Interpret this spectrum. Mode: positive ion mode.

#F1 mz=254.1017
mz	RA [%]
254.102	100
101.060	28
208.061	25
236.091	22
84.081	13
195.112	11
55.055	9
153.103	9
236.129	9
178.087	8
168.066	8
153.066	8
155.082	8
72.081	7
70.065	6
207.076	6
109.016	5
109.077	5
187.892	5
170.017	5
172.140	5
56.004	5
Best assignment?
Neutral losses: H2O to 236.091, C2H6O to 208.061. Best ion formula, uncertain: C12H16NO5+. Another ion of the same compound would help confirm this. (p = 0.66). RT = 28 s

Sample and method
Sample origin: Rattus norvegicus
Instrument: Q Exactive
Setting: site MI
Extract: 50% MeOH
Method: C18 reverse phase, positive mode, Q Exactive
Material: cecum
Data set: CMI - SEED - Cecum Metabolomics
